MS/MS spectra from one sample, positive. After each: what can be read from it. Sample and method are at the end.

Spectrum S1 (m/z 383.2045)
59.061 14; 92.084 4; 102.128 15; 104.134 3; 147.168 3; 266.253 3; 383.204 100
Tentative composition C18H32NaO7+. This scan alone may not settle the call. Elutes at 956 s.

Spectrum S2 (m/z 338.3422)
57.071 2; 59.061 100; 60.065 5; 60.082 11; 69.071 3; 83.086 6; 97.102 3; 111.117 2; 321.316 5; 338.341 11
Tentative composition C22H44NO+. The call may need more than this one scan. Some main peaks are unassigned, so the spectrum may be mixed. Elutes at 954 s.

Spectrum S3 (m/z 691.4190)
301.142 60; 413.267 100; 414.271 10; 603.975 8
Composition C40H60NaO8+; not identified further. Elutes at 940 s.

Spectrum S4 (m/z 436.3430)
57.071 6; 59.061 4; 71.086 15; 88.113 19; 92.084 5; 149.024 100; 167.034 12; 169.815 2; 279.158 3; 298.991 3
C26H46NO4+; most likely C26H42O4 as [M+NH4]+. No structure assigned. Confidence 0.91. Elutes at 948 s.
Structure candidates for C26H42O4 [M+NH4]+, most likely first: Dinonyl phthalate, CCCCCCCCCOC(=O)c1ccccc1C(=O)OCCCCCCCCC: 11% | Octyl decyl phthalate, CCCCCCCCCCOC(=O)c1ccccc1C(=O)OCCCCCCCC: 5% | 1-O-heptyl 2-O-undecyl benzene-1,2-dicarboxylate, CCCCCCCCCCCOC(=O)c1ccccc1C(=O)OCCCCCCC: 4% | bis(2-ethylheptyl) benzene-1,2-dicarboxylate, CCCCCC(CC)COC(=O)c1ccccc1C(=O)OCC(CC)CCCCC: 3% | other: 77%
Peak assignments: m/z 167.034 C8H7O4+ | m/z 149.024 C8H5O3+ | m/z 71.086 C5H11+ | m/z 57.071 C4H9+

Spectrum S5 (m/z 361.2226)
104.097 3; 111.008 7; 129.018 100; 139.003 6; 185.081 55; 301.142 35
Likely Tributyl citrate, CCCCOC(=O)CC(O)(CC(=O)OCCCC)C(=O)OCCCC (C18H32O7, [M+H]+). Confidence 0.87. Elutes at 955 s.
Structure candidates for C18H32O7 [M+H]+, most likely first: Tributyl citrate, CCCCOC(=O)CC(O)(CC(=O)OCCCC)C(=O)OCCCC: 87% | tris(2-methylpropyl) 2-hydroxypropane-1,2,3-tricarboxylate, CC(C)COC(=O)CC(O)(CC(=O)OCC(C)C)C(=O)OCC(C)C: 4% | other: 9%
Peak assignments: m/z 129.018 C5H5O4+ | m/z 111.008 C5H3O3+

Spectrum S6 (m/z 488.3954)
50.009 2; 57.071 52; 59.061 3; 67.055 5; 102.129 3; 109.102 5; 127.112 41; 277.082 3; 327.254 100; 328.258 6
Tentative composition C27H54NO6+. Elutes at 948 s.
Peak assignments: m/z 327.254 C19H35O4+ | m/z 127.112 C8H15O+ | m/z 109.102 C8H13+ | m/z 67.055 C5H7+ | m/z 57.071 C4H9+

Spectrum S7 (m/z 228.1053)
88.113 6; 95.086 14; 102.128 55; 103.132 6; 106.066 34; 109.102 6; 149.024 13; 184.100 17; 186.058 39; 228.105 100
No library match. No confident formula. Losses from the precursor: C3H6 to 186.058. Low-mass fragments fit 109.102 C8H13+, 106.066 C7H8N+, 102.128 C6H16N+, 95.086 C7H11+, 88.113 C5H14N+. Elutes at 941 s.

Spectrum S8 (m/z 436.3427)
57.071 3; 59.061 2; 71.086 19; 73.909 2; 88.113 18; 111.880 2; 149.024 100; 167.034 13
C26H46NO4+; most likely C26H42O4 as [M+NH4]+. No structure assigned. Confidence 0.92. Elutes at 957 s.
Structure candidates for C26H42O4 [M+NH4]+, most likely first: Dinonyl phthalate, CCCCCCCCCOC(=O)c1ccccc1C(=O)OCCCCCCCCC: 11% | Octyl decyl phthalate, CCCCCCCCCCOC(=O)c1ccccc1C(=O)OCCCCCCCC: 5% | 1-O-heptyl 2-O-undecyl benzene-1,2-dicarboxylate, CCCCCCCCCCCOC(=O)c1ccccc1C(=O)OCCCCCCC: 4% | bis(2-ethylheptyl) benzene-1,2-dicarboxylate, CCCCCC(CC)COC(=O)c1ccccc1C(=O)OCC(CC)CCCCC: 3% | other: 77%
Peak assignments: m/z 167.034 C8H7O4+ | m/z 149.024 C8H5O3+ | m/z 71.086 C5H11+

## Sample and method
Sample origin: Homo sapiens
Study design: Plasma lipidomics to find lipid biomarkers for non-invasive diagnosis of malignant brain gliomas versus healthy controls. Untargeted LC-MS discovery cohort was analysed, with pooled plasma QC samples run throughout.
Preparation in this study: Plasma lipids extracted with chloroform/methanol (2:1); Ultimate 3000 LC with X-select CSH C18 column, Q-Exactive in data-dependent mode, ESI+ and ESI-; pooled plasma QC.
Extract: chloroform/methanol (2:1)
Method: positive mode (ESI+)
Material: plasma
Project: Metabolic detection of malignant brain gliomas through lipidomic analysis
